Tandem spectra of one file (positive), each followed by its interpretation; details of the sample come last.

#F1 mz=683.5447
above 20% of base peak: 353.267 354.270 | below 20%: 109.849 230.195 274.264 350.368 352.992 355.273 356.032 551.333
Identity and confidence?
Ion formula C38H76NaO8+; adduct and structure open. A better scan would help confirm this. Eluted at 8.4 min.

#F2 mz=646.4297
above 20% of base peak: 586.408 646.429 [precursor] | below 20%: 216.138 [C14H18NO+] 244.134 [C15H18NO2+] 262.143 [C15H20NO3+] 280.153 [C15H22NO4+] 474.283 [C25H41NNaO6+] 526.383 534.306 [C27H45NNaO8+] 587.413
Which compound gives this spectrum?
Tentative composition C35H61NNaO8+. Eluted at 9.7 min.

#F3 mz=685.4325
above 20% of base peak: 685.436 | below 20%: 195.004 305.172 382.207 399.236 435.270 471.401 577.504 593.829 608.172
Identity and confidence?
Ion formula C42H63NaO4P+; adduct and structure open. This ion alone may not settle the call. Eluted at 8.9 min.

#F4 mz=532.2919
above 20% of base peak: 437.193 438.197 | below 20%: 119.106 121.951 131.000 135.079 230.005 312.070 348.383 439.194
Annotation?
By mass alone: 119.106 C6H15O2+. Eluted at 6.2 min.

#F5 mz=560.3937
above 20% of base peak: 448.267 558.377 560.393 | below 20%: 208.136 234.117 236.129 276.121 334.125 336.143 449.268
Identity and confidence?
Tentative composition C31H55NNaO6+. A better scan would help confirm this. Eluted at 9.6 min.

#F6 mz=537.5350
above 20% of base peak: 282.279 [C18H36NO+] 299.304 [C18H39N2O+] | below 20%: 256.260 281.294 [C18H37N2+] 283.280 301.318 [C18H41N2O+] 318.814 407.743 497.283 499.269
What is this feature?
Likely formula C34H68N2O2 ([M+H]+, ion C34H69N2O2+). Eluted at 10.5 min.
Chance of each structure for C34H68N2O2 [M+H]+: 0.29 N-[2-(hexadecanoylamino)ethyl]hexadecanamide, CCCCCCCCCCCCCCCC(=O)NCCNC(=O)CCCCCCCCCCCCCCC; 0.05 2-hexyl-N-[2-(2-hexyldecanoylamino)ethyl]decanamide, CCCCCCCCC(CCCCCC)C(=O)NCCNC(=O)C(CCCCCC)CCCCCCCC; 0.66 none of these

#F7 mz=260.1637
above 20% of base peak: 146.059 [C9H8NO+] 147.067 174.057 175.063 188.071 [C11H10NO2+ loss of C5H12] 260.164 [precursor] | below 20%: 86.970 122.921 189.072 202.084 [C12H12NO2+ loss of C4H10]
Best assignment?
Tentatively 2-heptyl-3-hydroxy-4(1H)-Quinolone, CCCCCCCc1nc2ccccc2c(O)c1O or a related isomer (C16H21NO2, [M+H]+). Class: Quinolines and derivatives. Eluted at 8.4 min.
Chance of each structure for C16H21NO2 [M+H]+: 0.43 2-heptyl-3-hydroxy-4(1H)-Quinolone, CCCCCCCc1nc2ccccc2c(O)c1O; 0.57 none of these

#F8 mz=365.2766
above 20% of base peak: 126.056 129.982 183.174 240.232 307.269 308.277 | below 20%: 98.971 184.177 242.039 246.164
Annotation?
Tentatively Lauramidopropyl betaine, CCCCCCCCCCCC(=O)NCCC[N+](C)(C)CC(=O)[O-] or a related isomer (C19H38N2O3, [M+Na]+). Some main peaks are unassigned, so the spectrum may be mixed. Eluted at 5.4 min.

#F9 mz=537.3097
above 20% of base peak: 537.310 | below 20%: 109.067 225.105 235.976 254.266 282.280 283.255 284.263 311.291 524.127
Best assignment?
Tentative composition C31H47NaO4P+. This ion alone may not settle the call. Eluted at 9.6 min.

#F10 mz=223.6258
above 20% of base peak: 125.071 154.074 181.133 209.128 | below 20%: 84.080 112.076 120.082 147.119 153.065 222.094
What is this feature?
No annotation. Eluted at 0.6 min.

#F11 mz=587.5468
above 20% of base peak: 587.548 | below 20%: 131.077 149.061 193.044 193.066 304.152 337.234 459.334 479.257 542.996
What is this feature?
Tentative composition C36H72N2NaO2+. This ion alone may not settle the call. Eluted at 10.3 min.

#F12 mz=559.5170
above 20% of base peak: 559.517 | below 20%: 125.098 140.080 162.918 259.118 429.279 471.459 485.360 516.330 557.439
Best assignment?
Tentative composition C34H68N2NaO2+. This ion alone may not settle the call. Eluted at 10.5 min.

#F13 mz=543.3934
above 20% of base peak: 270.187 272.200 [C18H26NO+] 273.204 | below 20%: 173.084 184.987 188.138 189.783 271.188 272.155 326.933
Annotation?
Tentative composition C36H51N2O2+. A better scan would help confirm this. Eluted at 6.3 min.

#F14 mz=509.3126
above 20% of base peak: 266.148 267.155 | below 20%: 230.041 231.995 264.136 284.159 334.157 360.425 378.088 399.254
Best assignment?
Tentative composition C32H42N2NaO2+. A better scan would help confirm this. Some main peaks are unassigned, so the spectrum may be mixed. Eluted at 5.4 min.

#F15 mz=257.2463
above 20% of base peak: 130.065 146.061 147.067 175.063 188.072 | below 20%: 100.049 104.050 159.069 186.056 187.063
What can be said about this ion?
Not annotated. Eluted at 8.9 min.

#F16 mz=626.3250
above 20% of base peak: 183.148 [C10H19N2O+] 211.144 [C11H19N2O2+] 273.134 274.136 301.125 | below 20%: 116.066 184.150 229.151 302.135 326.204
Annotation?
Tentative composition C31H44N7O7+. A better scan would help confirm this. Eluted at 4.9 min.

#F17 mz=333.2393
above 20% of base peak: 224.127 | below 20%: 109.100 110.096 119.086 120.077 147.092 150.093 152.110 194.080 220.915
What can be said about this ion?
By mass alone: 119.086 C9H11+, 110.096 C7H12N+. Eluted at 8.5 min.

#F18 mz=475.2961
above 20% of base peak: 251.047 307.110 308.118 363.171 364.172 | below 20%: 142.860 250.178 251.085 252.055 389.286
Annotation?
Tentative composition C28H44O4P+. A better scan would help confirm this. Eluted at 8.3 min.

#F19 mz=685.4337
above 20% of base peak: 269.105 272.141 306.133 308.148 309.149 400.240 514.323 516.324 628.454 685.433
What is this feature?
Tentative composition C42H63NaO4P+. This ion alone may not settle the call. Eluted at 10.3 min.

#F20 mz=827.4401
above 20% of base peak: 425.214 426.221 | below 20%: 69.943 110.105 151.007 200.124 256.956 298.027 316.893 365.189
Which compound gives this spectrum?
Tentative composition C40H68NaO16+. Eluted at 7.9 min.

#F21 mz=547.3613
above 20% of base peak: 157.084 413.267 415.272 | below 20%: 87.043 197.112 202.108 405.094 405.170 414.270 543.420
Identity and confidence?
By mass alone: 87.043 C4H7O2+. Eluted at 9.8 min.

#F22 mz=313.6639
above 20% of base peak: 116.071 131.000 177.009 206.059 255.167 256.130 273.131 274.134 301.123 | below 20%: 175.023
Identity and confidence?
No confident match or formula. Eluted at 4.9 min.

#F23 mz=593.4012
above 20% of base peak: 213.072 [C8H14NaO5+] 479.261 [C24H40NaO8+] 591.383 593.397 [precursor] | below 20%: 167.072 211.060 [C10H11O5+] 327.331 421.252 [C22H38NaO6+] 481.280 [C24H42NaO8+] 533.381
Best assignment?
Tentative composition C32H58NaO8+. A better scan would help confirm this. Eluted at 10.1 min.
Chance of each structure for C32H58O8 [M+Na]+: 0.24 tris(2-ethylhexyl) 2-acetyloxypropane-1,2,3-tricarboxylate, CCCCC(CC)COC(=O)CC(CC(=O)OCC(CC)CCCC)(OC(C)=O)C(=O)OCC(CC)CCCC; 0.76 none of these

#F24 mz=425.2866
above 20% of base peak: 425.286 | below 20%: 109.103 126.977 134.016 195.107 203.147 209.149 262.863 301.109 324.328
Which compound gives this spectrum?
Tentative composition C22H42NaO6+. A better scan would help confirm this. Eluted at 8.6 min.

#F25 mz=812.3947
above 20% of base peak: 360.191 812.393 [precursor] | below 20%: 196.167 [C10H23NNaO+] 199.107 [C9H15N2O3+] 229.155 245.125 246.180 263.139 529.227 699.323
What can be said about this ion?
Tentative composition C41H55N7NaO9+. This ion alone may not settle the call. Eluted at 4.2 min.

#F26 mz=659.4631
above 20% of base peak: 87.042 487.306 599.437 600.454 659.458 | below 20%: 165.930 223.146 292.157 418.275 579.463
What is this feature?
Losses from the precursor: C2H4O2 to 599.437. By mass alone: 87.042 C4H7O2+. Eluted at 10.0 min.

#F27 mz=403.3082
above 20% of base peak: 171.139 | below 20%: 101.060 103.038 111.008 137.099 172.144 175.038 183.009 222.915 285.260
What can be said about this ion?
Tentative composition C22H43O6+. A better scan would help confirm this. Eluted at 8.6 min.

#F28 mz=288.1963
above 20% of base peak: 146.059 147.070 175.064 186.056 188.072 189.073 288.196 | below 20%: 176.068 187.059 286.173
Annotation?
Ion formula C18H26NO2+; adduct and structure open. Eluted at 9.2 min.

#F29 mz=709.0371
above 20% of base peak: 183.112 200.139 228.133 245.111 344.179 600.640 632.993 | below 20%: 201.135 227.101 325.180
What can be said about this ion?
Unassigned. Eluted at 4.6 min.

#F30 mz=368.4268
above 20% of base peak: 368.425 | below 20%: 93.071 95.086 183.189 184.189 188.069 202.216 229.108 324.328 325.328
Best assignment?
Tentative composition C25H54N+. A better scan would help confirm this. Eluted at 10.9 min.

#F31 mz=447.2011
above 20% of base peak: 105.069 [C8H9+] 133.065 [C9H9O+] | below 20%: 108.083 134.069 222.005 250.091 252.107 297.130 303.013 311.326
Best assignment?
Tentative composition C24H31O8+. A better scan would help confirm this. Eluted at 5.4 min.

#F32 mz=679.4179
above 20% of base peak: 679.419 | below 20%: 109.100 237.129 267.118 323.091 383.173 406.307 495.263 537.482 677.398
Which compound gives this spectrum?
Tentative composition C39H60NaO8+. This ion alone may not settle the call. Eluted at 8.5 min.

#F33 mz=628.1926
above 20% of base peak: 87.045 223.065 242.011 [C5H8NO10+] 299.070 [C20H11O3+] 355.069 [C8H19O15+] 356.068 [C7H18NO15+] 357.066 [C11H17O13+] 371.104 371.150 372.100
Best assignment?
Tentative composition C27H34NO16+. A better scan would help confirm this. Eluted at 9.5 min.

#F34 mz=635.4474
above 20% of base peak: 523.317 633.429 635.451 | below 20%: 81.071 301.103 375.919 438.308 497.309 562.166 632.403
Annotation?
By mass alone: 81.071 C6H9+. Eluted at 10.4 min.

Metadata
Organism listed for the study: Homo sapiens
Instrument: maXis
Preparation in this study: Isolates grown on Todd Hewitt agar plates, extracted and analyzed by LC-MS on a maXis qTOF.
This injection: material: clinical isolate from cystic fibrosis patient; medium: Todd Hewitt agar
Study: CF Strains Todd Hewitt Agar
